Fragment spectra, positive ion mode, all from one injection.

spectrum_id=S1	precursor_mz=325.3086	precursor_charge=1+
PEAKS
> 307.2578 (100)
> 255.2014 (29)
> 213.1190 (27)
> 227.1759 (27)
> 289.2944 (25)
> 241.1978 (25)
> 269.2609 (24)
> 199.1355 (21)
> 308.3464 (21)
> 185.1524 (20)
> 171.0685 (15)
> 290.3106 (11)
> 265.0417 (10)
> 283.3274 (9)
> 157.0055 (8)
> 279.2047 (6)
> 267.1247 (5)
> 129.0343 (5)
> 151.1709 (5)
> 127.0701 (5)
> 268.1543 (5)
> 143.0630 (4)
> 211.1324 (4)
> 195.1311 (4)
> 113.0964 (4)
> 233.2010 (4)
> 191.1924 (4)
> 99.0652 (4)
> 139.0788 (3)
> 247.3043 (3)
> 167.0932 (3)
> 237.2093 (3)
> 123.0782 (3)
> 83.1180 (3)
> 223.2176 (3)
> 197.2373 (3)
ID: Tentative composition C21H41O2+. This scan alone may not settle the call. Some main peaks are unassigned, so the spectrum may be mixed. It comes off at 32.5 min.

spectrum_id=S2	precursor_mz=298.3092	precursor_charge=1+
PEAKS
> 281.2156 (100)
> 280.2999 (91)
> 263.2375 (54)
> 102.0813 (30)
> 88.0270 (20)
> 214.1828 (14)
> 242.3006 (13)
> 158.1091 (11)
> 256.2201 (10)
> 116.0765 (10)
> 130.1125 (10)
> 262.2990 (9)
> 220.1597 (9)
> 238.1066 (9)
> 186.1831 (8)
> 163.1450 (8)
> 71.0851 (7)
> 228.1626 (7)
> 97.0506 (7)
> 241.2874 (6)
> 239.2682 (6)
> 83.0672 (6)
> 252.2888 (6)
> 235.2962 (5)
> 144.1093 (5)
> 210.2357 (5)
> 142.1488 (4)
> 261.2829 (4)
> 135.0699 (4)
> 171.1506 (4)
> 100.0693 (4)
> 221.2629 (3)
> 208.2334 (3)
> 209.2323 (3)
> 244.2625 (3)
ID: Ion C19H40NO+, likely [M+H]+ of C19H39NO; structure open. It comes off at 32.7 min.

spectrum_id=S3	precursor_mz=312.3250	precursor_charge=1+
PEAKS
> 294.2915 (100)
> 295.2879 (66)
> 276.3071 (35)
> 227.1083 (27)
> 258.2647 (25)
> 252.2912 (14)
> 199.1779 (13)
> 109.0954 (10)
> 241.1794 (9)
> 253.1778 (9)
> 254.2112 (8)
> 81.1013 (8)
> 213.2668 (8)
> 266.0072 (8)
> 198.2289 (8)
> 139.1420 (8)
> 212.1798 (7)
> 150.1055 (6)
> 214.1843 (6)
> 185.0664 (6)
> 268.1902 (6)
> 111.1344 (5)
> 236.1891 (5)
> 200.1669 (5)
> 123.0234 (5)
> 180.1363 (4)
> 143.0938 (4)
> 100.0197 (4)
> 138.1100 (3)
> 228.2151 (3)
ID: Tentative composition C20H42NO+. It comes off at 32.7 min.

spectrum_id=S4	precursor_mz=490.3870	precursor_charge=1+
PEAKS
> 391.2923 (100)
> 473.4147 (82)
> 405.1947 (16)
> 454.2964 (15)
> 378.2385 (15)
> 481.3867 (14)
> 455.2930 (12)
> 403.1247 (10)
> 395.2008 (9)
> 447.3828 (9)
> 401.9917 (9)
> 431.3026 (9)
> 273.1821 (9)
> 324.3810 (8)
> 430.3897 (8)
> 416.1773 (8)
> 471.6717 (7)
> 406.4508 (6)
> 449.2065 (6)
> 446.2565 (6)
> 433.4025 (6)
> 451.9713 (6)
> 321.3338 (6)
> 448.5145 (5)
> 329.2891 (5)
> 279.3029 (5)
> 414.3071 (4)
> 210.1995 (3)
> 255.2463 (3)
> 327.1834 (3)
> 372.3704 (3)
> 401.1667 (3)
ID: Tentative composition C30H52NO4+. Some main peaks are unassigned, so the spectrum may be mixed. It comes off at 32.8 min.

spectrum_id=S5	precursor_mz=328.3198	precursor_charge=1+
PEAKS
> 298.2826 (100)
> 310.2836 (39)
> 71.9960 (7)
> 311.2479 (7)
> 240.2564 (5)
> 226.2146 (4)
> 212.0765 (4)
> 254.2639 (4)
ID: Tentative composition C20H42NO2+. Some main peaks are unassigned, so the spectrum may be mixed. It comes off at 32.8 min.

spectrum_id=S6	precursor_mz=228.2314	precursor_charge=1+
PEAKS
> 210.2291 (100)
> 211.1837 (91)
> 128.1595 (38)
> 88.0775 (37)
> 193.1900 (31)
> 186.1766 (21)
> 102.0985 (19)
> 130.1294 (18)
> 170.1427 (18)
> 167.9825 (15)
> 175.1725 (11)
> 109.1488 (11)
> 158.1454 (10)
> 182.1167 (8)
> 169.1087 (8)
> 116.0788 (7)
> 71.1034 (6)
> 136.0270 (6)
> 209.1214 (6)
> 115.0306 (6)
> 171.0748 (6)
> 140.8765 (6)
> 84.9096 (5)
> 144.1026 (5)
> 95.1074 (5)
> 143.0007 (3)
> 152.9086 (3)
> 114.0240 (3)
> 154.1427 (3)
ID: Tentative composition C14H30NO+. This scan alone may not settle the call. Some main peaks are unassigned, so the spectrum may be mixed. It comes off at 32.8 min.

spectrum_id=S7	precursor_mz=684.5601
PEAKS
> 133.0858 (100)
> 177.1121 (31)
> 117.0910 (9) <C6H13O2+>
> 97.1010 (8) <C7H13+>
> 341.0171 (6)
> 429.0872 (5)
> 538.3240 (5)
> 221.1385 (5)
> 355.0674 (5)
> 359.0277 (5)
> 128.9528 (5)
> 111.1166 (4) <C8H15+>
> 415.2537 (4) <C18H39O10+>
> 667.5327 (4) <C36H75O10+ loss of NH3>
> 341.3390 (4)
> 297.3152 (3)
ID: Tentatively CCCCCCCCCCCCCCCCCCOCCOCCOCCOCCOCCOCCOCCOCCOCCO or a related isomer (C36H74O10, [M+NH4]+). It comes off at 32.9 min.
Candidates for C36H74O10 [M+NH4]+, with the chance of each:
  CCCCCCCCCCCCCCCCCCOCCOCCOCCOCCOCCOCCOCCOCCOCCO: 0.61
  none of these: 0.39

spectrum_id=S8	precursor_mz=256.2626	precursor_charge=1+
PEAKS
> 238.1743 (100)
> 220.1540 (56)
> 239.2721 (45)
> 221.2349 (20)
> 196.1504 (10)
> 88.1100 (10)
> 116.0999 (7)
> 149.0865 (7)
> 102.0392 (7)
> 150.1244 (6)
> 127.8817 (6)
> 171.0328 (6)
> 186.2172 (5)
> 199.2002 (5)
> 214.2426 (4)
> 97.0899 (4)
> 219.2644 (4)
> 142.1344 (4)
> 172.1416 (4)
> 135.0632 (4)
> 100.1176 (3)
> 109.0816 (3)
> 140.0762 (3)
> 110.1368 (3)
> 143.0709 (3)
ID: Tentative composition C16H34NO+. This scan alone may not settle the call. Some main peaks are unassigned, so the spectrum may be mixed. It comes off at 33.0 min.

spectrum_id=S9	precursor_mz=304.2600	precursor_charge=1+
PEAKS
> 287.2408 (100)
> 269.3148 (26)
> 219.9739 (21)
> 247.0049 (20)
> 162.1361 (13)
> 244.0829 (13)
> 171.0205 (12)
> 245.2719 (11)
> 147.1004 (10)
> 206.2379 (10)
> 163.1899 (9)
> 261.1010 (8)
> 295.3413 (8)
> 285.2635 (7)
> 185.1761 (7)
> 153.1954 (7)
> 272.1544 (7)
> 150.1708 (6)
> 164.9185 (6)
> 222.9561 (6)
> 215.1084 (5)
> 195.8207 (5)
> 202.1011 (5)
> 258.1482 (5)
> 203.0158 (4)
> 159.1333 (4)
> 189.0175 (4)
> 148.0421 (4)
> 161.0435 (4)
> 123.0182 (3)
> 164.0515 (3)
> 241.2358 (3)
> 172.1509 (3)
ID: Ion formula C18H35NNaO+; adduct and structure open. This ion alone may not settle the call. Some main peaks are unassigned, so the spectrum may be mixed. It comes off at 33.0 min.

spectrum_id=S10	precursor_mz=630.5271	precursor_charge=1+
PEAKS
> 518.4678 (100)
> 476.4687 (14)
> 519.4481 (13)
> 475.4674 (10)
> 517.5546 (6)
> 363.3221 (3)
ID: Likely inorganic or metal-containing ion. This scan alone may not settle the call. It comes off at 33.0 min.

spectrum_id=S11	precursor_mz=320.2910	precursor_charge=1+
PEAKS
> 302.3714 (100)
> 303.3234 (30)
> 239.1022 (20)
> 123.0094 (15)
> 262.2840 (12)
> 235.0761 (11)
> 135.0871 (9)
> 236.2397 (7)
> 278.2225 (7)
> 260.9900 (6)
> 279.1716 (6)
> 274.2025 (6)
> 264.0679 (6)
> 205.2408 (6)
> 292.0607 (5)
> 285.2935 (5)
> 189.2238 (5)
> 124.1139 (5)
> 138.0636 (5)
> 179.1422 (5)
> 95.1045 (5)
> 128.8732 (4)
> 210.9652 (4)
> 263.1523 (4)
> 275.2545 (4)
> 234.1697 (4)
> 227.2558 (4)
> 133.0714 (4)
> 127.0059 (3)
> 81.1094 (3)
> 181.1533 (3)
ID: Tentative composition C19H39NNaO+. This ion alone may not settle the call. Some main peaks are unassigned, so the spectrum may be mixed. It comes off at 33.0 min.

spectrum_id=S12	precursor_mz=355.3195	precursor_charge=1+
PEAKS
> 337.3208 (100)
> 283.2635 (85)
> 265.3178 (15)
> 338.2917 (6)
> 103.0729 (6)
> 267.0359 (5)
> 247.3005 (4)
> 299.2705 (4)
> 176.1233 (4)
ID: Ion formula C22H43O3+; adduct and structure open. This scan alone may not settle the call. Some main peaks are unassigned, so the spectrum may be mixed. It comes off at 33.1 min.

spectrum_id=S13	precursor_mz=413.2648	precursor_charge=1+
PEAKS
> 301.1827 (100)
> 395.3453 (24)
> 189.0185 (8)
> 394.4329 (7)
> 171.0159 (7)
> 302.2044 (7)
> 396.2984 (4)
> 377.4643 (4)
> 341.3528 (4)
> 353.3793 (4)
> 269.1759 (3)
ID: Tentative composition C24H38NaO4+. It comes off at 33.1 min.

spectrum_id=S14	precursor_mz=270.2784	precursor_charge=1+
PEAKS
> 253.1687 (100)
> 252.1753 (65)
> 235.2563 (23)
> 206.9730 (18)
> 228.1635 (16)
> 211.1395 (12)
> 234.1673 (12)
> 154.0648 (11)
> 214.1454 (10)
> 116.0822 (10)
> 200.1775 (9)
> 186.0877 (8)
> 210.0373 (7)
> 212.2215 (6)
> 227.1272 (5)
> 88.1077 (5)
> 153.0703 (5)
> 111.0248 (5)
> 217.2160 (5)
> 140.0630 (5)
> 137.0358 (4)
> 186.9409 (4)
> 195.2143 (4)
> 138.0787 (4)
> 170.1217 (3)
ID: Tentative composition C17H36NO+. This scan alone may not settle the call. Some main peaks are unassigned, so the spectrum may be mixed. It comes off at 33.1 min.

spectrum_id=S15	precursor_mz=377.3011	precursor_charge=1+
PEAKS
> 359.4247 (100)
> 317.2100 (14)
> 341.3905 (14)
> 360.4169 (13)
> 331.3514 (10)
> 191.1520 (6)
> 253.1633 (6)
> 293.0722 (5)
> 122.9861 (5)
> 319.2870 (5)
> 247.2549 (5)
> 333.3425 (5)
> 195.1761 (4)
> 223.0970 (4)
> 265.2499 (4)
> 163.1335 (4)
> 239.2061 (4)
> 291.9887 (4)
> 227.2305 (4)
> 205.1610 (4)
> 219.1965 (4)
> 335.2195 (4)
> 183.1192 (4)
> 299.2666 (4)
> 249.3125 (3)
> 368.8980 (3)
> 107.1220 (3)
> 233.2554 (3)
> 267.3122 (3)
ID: Tentative composition C20H37N6O+. This scan alone may not settle the call. Some main peaks are unassigned, so the spectrum may be mixed. It comes off at 33.1 min.

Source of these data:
Source: Homo sapiens
MS platform: LTQ Orbitrap Velos
Material: Calu-3 2B4 cells
Time: 7 hours
Treatment: MERS-CoV delta35 mutant infection
Method: lipidomics, positive mode
Dataset: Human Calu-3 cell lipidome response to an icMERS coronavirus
